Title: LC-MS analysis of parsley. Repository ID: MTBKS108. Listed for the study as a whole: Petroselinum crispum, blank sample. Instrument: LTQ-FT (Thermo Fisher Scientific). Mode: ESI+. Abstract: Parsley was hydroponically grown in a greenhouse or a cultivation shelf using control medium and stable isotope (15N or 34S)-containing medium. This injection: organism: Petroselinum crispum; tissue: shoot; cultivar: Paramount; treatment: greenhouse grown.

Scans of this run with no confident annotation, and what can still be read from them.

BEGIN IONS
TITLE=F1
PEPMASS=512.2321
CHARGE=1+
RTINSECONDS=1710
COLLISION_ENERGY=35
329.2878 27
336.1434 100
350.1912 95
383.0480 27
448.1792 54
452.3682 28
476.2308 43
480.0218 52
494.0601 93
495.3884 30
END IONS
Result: Formula: undetermined. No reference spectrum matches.

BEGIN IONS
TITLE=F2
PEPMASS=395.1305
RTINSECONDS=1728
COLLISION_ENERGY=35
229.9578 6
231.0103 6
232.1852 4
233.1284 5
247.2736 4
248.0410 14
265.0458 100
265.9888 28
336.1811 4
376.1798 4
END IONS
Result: Formula: undetermined. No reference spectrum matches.

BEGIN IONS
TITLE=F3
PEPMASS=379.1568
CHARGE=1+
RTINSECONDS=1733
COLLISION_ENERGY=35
217.1054 100 C8H18NaO5+
END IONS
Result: Best ion formula, uncertain: C14H28NaO10+.

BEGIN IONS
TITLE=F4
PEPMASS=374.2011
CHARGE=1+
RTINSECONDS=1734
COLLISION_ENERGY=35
195.0436 49
196.1331 100 C11H18NO2+
254.3062 10
262.1413 56
329.2175 10
354.7904 6
357.3755 49
358.1873 16
366.1708 5
368.6586 8
END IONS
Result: Best ion formula, uncertain: C14H32NO10+. Another ion of the same compound would help confirm this.

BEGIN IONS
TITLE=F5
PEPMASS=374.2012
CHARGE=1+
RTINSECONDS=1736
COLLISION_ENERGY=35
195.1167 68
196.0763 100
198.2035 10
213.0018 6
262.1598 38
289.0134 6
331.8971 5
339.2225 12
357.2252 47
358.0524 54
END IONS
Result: Best ion formula, uncertain: C14H32NO10+. Another ion of the same compound would help confirm this. Some main peaks are unassigned, so the spectrum may be mixed.

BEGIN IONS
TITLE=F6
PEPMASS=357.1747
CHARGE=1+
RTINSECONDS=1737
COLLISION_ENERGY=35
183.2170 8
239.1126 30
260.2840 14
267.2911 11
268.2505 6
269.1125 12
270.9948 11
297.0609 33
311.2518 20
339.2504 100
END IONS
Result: Best ion formula, uncertain: C14H29O10+. Another ion of the same compound would help confirm this. Some main peaks are unassigned, so the spectrum may be mixed.

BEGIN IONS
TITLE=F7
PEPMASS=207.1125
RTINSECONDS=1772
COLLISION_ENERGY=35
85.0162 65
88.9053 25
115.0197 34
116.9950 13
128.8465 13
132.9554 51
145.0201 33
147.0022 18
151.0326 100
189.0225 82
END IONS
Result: Best ion formula, uncertain: C11H15N2O2+. Some main peaks are unassigned, so the spectrum may be mixed.

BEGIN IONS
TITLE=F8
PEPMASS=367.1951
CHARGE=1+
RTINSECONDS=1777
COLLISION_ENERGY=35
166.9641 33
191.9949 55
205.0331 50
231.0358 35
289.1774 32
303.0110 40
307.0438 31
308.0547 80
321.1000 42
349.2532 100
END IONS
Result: Formula: undetermined. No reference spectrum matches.

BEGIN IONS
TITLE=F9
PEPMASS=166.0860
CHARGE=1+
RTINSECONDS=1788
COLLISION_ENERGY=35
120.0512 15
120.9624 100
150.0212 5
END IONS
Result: Best ion formula, uncertain: C9H12NO2+. A better scan would help confirm this. Some main peaks are unassigned, so the spectrum may be mixed.

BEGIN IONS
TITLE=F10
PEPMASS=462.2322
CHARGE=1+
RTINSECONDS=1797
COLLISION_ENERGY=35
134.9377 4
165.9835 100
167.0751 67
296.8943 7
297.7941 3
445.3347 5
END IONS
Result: Tentative formulas, best first: C17H42N3O5P2S+ (score 0.19, explains 61%). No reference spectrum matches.

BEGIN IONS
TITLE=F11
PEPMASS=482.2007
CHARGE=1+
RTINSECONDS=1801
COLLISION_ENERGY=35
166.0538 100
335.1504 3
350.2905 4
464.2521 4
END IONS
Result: Formula: undetermined. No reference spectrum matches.

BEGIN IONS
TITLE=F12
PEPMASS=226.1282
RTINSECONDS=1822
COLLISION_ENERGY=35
149.0784 8
167.1748 4
194.0719 5
208.1446 28
209.1026 100 C8H17O6+ loss of NH3
END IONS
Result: Best ion formula, uncertain: C8H20NO6+.

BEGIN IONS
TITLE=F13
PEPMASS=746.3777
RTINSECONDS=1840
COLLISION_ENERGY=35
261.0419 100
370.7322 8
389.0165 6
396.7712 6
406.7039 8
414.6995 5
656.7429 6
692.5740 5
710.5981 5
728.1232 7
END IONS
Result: Tentative formulas, best first: C36H60NO13S+ (score 0.19, explains 46%). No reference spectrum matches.

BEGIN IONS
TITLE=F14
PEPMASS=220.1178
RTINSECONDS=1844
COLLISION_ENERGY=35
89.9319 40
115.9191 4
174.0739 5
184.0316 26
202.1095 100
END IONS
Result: Best ion formula, uncertain: C9H18NO5+.

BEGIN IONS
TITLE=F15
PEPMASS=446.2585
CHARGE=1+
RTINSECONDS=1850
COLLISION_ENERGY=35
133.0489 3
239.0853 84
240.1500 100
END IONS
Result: Tentative formulas, best first: C22H40NO6S+ (score 0.09, explains 92%). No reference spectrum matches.

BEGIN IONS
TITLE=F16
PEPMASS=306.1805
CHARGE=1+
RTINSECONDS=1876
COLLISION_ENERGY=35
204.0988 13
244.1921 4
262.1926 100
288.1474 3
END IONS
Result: Tentative formulas, best first: C16H24N3O3+ (score 0.35, explains 60%). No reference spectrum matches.

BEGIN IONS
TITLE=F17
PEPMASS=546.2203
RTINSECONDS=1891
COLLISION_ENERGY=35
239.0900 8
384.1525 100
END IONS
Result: Tentative formulas, best first: C28H33N3NaO7+ (score 0.10, explains 84%). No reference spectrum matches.

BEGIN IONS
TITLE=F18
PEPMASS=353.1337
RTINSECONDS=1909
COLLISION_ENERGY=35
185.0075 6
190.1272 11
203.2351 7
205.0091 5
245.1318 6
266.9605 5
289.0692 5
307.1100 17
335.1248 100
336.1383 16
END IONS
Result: Tentative formulas, best first: C16H21N2O7+ (score 0.62, explains 27%). If right, neutral C16H20N2O7, [M+H]+. Assuming C16H21N2O7+: peaks explained: 335.1248 C16H19N2O6+, 205.0091 C5H5N2O7+, 185.0075 C7H5O6+. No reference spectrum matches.

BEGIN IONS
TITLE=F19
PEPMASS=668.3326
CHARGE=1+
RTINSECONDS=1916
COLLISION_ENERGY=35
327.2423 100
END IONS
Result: Tentative formulas, best first: C39H46N3O7+ (score 0.09, explains 74%). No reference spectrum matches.

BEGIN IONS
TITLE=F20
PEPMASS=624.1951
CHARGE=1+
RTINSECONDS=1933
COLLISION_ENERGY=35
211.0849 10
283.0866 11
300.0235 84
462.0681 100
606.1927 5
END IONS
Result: Tentative formulas, best first: C32H31N3NaO9+ (score 0.37, explains 83%). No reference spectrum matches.

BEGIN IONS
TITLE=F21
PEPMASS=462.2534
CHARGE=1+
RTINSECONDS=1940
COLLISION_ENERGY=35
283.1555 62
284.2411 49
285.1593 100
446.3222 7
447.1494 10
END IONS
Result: Formula: undetermined. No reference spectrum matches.

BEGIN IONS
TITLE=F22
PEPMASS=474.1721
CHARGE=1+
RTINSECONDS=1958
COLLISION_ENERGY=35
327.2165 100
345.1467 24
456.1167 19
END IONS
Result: Tentative formulas, best first: C20H32N3O6S2+ (score 0.13, explains 69%). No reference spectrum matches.

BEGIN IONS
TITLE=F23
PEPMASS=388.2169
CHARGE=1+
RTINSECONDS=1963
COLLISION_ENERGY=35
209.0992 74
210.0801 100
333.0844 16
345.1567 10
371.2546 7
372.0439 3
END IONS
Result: Formula: undetermined. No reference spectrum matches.

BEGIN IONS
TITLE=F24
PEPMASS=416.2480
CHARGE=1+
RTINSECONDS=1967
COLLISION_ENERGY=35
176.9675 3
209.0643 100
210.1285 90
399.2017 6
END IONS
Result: Tentative formulas, best first: C20H39N3O2PS+ (score 0.19, explains 77%). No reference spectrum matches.

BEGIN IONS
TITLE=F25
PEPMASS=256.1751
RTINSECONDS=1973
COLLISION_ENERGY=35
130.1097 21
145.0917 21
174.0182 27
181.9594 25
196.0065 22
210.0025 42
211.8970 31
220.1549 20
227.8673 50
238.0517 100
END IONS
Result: Neutral losses: 2 H2O to 220.1549. Formula: undetermined. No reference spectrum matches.

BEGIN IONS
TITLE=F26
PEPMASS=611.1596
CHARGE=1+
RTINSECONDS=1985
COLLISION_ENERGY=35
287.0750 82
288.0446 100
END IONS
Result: Tentative formulas, best first: C21H32N4O15P+ (score 0.14, explains 90%). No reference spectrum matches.

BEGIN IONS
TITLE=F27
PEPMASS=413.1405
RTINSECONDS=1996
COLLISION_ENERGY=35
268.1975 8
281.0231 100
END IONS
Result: Best ion formula, uncertain: C15H21N6O8+. A better scan would help confirm this. Some main peaks are unassigned, so the spectrum may be mixed.

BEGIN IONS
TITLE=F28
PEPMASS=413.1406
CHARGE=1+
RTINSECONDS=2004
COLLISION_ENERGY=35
268.0298 3
269.1937 9
281.0846 44 C6H13N6O7+
282.1081 100 C12H16N3O5+
301.1824 6
396.0651 3
END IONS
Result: [M+H]+ of C15H20N6O8; best candidate, uncertain: N6-Threonylcarbamoyladenosine, CC(O)C(NC(=O)Nc1ncnc2c1ncn2C1OC(CO)C(O)C1O)C(=O)O. A better scan would help confirm this.
Candidates for C15H20N6O8 [M+H]+, with the chance of each: N6-Threonylcarbamoyladenosine, CC(O)C(NC(=O)Nc1ncnc2c1ncn2C1OC(CO)C(O)C1O)C(=O)O 55% | none of these 45%

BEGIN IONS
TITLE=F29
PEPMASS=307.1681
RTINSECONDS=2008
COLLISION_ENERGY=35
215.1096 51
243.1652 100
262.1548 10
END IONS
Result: Tentative formulas, best first: C13H27N2O4S+ (score 0.46, explains 71%). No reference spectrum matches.

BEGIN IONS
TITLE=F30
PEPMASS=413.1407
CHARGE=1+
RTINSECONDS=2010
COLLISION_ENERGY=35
268.0865 5
269.1849 5
281.0891 43
282.0476 100 C9H8N5O6+
301.2995 4
396.1469 4
END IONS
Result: [M+H]+ of C15H20N6O8; best candidate, uncertain: N6-Threonylcarbamoyladenosine, CC(O)C(NC(=O)Nc1ncnc2c1ncn2C1OC(CO)C(O)C1O)C(=O)O. A better scan would help confirm this.
Candidates for C15H20N6O8 [M+H]+, with the chance of each: N6-Threonylcarbamoyladenosine, CC(O)C(NC(=O)Nc1ncnc2c1ncn2C1OC(CO)C(O)C1O)C(=O)O 55% | none of these 45%

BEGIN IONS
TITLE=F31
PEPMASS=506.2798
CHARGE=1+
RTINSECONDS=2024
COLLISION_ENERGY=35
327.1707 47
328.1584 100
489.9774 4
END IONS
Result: Formula: undetermined. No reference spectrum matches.

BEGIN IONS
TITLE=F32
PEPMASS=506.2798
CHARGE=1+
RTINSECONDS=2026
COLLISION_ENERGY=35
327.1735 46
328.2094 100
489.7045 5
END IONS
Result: Formula: undetermined. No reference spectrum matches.

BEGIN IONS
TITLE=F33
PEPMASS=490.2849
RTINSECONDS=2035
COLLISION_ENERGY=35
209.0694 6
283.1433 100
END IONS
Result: Formula: undetermined. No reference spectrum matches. The spectrum may be mixed.

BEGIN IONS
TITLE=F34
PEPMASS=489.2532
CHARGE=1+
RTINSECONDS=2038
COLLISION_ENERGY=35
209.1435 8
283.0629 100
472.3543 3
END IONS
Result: Tentative formulas, best first: C25H37N4O4S+ (score 0.16, explains 76%). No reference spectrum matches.
